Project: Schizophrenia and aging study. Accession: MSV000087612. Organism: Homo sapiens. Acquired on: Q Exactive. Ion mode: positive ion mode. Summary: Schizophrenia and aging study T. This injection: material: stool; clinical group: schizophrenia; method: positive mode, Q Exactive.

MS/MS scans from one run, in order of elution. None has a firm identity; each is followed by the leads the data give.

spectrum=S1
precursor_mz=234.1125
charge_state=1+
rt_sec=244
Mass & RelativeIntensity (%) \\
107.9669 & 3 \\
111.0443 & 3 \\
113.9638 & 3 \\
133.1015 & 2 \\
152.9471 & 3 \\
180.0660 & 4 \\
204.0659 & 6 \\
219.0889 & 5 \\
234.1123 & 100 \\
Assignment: Ion C13H16NO3+, likely [M+H]+ of C13H15NO3; structure open. Estimated probability 0.80.
Structure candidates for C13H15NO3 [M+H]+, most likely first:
  5,8-Dimethoxy-1,4-dimethylquinolin-2(1H)-one, COc1ccc(OC)c2c1c(C)cc(=O)n2C 34%
  not listed 66%
Peak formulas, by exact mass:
  m/z 234.1123 precursor
  m/z 219.0889 C12H13NO3+•
  m/z 204.0659 C11H10NO3+ (C2H6 lost)
  m/z 180.0660 C9H10NO3+ (C4H6 lost)
  m/z 133.1015 C10H13+
  m/z 111.0443 C6H7O2+

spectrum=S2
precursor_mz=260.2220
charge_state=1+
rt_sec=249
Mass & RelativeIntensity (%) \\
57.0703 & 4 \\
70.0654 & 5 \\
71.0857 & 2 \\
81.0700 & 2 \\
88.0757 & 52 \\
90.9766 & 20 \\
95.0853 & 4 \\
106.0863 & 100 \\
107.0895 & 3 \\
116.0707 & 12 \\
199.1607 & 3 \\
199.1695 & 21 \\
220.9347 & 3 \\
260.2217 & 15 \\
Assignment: Likely N,N-bis(2-hydroxyethyl)decanamide, CCCCCCCCCC(=O)N(CCO)CCO (C14H29NO3, [M+H]+). Class: Fatty Acyls. Estimated probability 0.75.
Structure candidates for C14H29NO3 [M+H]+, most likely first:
  N,N-bis(2-hydroxyethyl)decanamide, CCCCCCCCCC(=O)N(CCO)CCO 75%
  not listed 25%
Peak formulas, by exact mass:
  m/z 260.2217 precursor
  m/z 199.1695 C12H23O2+ (C2H7NO lost)
  m/z 116.0707 C5H10NO2+
  m/z 106.0863 C4H12NO2+ (piece *N(CCO)CCO)
  m/z 95.0853 C7H11+
  m/z 88.0757 C4H10NO+
  m/z 70.0654 C4H8N+

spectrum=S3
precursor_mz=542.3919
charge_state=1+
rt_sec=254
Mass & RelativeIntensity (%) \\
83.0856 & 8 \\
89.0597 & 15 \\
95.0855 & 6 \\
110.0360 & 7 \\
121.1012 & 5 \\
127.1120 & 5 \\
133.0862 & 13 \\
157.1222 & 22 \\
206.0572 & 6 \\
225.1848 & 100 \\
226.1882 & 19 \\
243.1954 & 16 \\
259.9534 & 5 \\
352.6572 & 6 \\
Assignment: Small ions: 157.1222 C9H17O2+, 133.0862 C6H13O3+, 121.1012 C9H13+, 95.0855 C7H11+, 89.0597 C4H9O2+, 83.0856 C6H11+. No confident formula. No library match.

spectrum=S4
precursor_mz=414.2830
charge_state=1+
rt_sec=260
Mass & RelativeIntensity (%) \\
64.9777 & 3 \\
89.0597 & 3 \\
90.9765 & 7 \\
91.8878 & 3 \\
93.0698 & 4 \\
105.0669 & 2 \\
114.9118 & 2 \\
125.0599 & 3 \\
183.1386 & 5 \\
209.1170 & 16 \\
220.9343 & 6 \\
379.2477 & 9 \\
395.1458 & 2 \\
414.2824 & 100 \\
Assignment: Ion formula probably C20H41NNaO6+. Another ion of the same compound would help confirm this.

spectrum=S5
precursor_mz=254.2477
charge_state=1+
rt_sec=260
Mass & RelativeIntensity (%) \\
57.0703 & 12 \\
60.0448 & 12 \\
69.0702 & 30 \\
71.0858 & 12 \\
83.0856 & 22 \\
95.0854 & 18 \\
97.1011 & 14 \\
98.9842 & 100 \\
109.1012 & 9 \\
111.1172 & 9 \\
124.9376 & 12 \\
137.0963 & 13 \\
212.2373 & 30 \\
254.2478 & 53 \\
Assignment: Ion formula probably C16H32NO+. Estimated probability 0.89.
Peak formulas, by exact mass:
  m/z 254.2478 precursor
  m/z 212.2373 C14H30N+ (C2H2O lost)
  m/z 137.0963 C9H13O+
  m/z 111.1172 C8H15+
  m/z 109.1012 C8H13+
  m/z 97.1011 C7H13+
  m/z 95.0854 C7H11+
  m/z 83.0856 C6H11+
  m/z 71.0858 C5H11+
  m/z 69.0702 C5H9+
  m/z 60.0448 C2H6NO+
  m/z 57.0703 C4H9+

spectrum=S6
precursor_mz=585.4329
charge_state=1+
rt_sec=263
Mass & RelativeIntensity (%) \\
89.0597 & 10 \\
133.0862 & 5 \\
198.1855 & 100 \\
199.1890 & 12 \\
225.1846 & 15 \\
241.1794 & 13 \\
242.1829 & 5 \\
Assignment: Small ions: 89.0597 C4H9O2+. No confident formula. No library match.

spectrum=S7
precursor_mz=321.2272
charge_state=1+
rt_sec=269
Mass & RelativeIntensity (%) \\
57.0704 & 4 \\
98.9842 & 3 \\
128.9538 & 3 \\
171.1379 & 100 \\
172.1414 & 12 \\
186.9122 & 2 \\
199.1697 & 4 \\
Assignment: Likely 2-[2-[2-(2-hydroxyethoxy)ethoxy]ethoxy]ethyl octanoate, CCCCCCCC(=O)OCCOCCOCCOCCO (C16H32O6, [M+H]+). Class: Fatty Acyls. Estimated probability 0.80.
Structure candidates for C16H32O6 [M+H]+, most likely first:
  2-[2-[2-(2-hydroxyethoxy)ethoxy]ethoxy]ethyl octanoate, CCCCCCCC(=O)OCCOCCOCCOCCO 80%
  not listed 20%
Peak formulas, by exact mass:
  m/z 199.1697 C12H23O2+
  m/z 171.1379 C10H19O2+ (piece *CCOC(=O)CCCCCCC)

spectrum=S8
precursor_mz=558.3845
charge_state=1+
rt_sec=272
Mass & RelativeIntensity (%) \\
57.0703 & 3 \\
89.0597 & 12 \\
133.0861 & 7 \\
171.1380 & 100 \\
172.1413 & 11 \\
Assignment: Likely CCCCCCCC(=O)OCCOCCOCCOCCOCCOCCOCCOCCOCCO (C26H52O11, [M+NH4]+). Estimated probability 0.74.
Structure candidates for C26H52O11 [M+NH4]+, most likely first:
  CCCCCCCC(=O)OCCOCCOCCOCCOCCOCCOCCOCCOCCO 74%
  CCCCC(CC)C(=O)OCCOCCOCCOCCOCCOCCOCCOCCOCCO 5%
  not listed 21%
Peak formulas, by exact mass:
  m/z 171.1380 C10H19O2+ (piece *CCOC(=O)CCCCCCC)
  m/z 133.0861 C6H13O3+ (piece *CCOCCOCCO)
  m/z 89.0597 C4H9O2+ (piece *CCOCCO)

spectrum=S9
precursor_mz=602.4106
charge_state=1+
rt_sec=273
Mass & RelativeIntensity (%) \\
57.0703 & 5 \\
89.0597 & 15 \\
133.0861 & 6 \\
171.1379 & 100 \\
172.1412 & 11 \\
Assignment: Tentatively CCCCCCCC(=O)OCCOCCOCCOCCOCCOCCOCCOCCOCCOCCO (C28H56O12, [M+NH4]+). Estimated probability 0.68.
Structure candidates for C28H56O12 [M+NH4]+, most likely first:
  CCCCCCCC(=O)OCCOCCOCCOCCOCCOCCOCCOCCOCCOCCO 68%
  CCCCC(CC)C(=O)OCCOCCOCCOCCOCCOCCOCCOCCOCCOCCO 3%
  not listed 29%
Peak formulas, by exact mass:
  m/z 171.1379 C10H19O2+
  m/z 133.0861 C6H13O3+
  m/z 89.0597 C4H9O2+
  m/z 57.0703 C4H9+

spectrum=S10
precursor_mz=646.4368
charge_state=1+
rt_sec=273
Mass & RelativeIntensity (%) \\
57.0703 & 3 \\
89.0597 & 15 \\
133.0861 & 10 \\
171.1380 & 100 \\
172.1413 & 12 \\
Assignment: Likely CCCCCCCC(=O)OCCOCCOCCOCCOCCOCCOCCOCCOCCOCCOCCO (C30H60O13, [M+NH4]+). Estimated probability 0.73.
Structure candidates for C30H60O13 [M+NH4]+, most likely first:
  CCCCCCCC(=O)OCCOCCOCCOCCOCCOCCOCCOCCOCCOCCOCCO 73%
  CCCCC(CC)C(=O)OCCOCCOCCOCCOCCOCCOCCOCCOCCOCCOCCO 7%
  not listed 20%
Peak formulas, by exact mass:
  m/z 171.1380 C10H19O2+ (piece *CCOC(=O)CCCCCCC)
  m/z 133.0861 C6H13O3+ (piece *CCOCCOCCO)
  m/z 89.0597 C4H9O2+ (piece *CCOCCO)

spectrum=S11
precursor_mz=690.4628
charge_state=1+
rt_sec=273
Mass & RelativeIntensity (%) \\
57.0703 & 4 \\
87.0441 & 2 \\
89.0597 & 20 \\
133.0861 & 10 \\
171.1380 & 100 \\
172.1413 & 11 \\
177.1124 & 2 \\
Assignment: Likely CCCCCCCC(=O)OCCOCCOCCOCCOCCOCCOCCOCCOCCOCCOCCOCCO (C32H64O14, [M+NH4]+). Estimated probability 0.77.
Structure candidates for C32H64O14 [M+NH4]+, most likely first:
  CCCCCCCC(=O)OCCOCCOCCOCCOCCOCCOCCOCCOCCOCCOCCOCCO 77%
  not listed 23%
Peak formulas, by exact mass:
  m/z 171.1380 C10H19O2+ (piece *CCOC(=O)CCCCCCC)
  m/z 133.0861 C6H13O3+ (piece *CCOCCOCCO)
  m/z 89.0597 C4H9O2+ (piece *CCOCCO)

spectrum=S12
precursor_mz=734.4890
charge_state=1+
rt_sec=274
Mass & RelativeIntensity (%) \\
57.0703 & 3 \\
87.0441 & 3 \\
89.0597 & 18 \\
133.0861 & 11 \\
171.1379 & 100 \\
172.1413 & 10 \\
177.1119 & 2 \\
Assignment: Likely CCCCCCCC(=O)OCCOCCOCCOCCOCCOCCOCCOCCOCCOCCOCCOCCOCCO (C34H68O15, [M+NH4]+). Class: Fatty Acyls. Estimated probability 0.73.
Structure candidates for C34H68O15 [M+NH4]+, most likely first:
  CCCCCCCC(=O)OCCOCCOCCOCCOCCOCCOCCOCCOCCOCCOCCOCCOCCO 73%
  CCCCC(CC)C(=O)OCCOCCOCCOCCOCCOCCOCCOCCOCCOCCOCCOCCOCCO 4%
  not listed 23%
Peak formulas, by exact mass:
  m/z 171.1379 C10H19O2+ (piece *CCOC(=O)CCCCCCC)
  m/z 133.0861 C6H13O3+ (piece *CCOCCOCCO)
  m/z 89.0597 C4H9O2+ (piece *CCOCCO)

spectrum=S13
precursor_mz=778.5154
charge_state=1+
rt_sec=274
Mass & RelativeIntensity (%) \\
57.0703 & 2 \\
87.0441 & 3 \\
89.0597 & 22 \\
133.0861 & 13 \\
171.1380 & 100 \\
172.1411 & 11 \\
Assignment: Likely CCCCCCCC(=O)OCCOCCOCCOCCOCCOCCOCCOCCOCCOCCOCCOCCOCCOCCO (C36H72O16, [M+NH4]+). Estimated probability 0.72.
Structure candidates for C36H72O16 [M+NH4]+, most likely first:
  CCCCCCCC(=O)OCCOCCOCCOCCOCCOCCOCCOCCOCCOCCOCCOCCOCCOCCO 72%
  CCCCC(CC)C(=O)OCCOCCOCCOCCOCCOCCOCCOCCOCCOCCOCCOCCOCCOCCO 4%
  not listed 24%
Peak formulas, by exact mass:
  m/z 171.1380 C10H19O2+ (piece *CCOC(=O)CCCCCCC)
  m/z 133.0861 C6H13O3+ (piece *CCOCCOCCO)
  m/z 89.0597 C4H9O2+ (piece *CCOCCO)

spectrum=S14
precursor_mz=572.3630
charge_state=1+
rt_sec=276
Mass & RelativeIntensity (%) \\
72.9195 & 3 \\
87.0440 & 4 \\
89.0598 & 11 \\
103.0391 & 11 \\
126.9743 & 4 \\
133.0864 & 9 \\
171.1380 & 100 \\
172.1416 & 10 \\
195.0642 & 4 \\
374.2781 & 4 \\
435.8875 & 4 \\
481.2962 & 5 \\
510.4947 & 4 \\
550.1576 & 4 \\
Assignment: Small ions: 171.1380 C10H19O2+, 133.0864 C6H13O3+, 103.0391 C4H7O3+, 89.0598 C4H9O2+. No confident formula. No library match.

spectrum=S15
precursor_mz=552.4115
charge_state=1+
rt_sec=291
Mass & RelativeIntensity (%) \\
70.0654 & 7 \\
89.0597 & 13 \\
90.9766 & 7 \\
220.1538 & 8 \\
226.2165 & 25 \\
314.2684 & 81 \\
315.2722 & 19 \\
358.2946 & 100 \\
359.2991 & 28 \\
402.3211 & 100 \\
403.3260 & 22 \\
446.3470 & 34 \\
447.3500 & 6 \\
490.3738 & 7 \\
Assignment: Small ions: 89.0597 C4H9O2+, 70.0654 C4H8N+. Tentative formulas, best first: C28H58NO9+ (score 0.11, explains 66%). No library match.
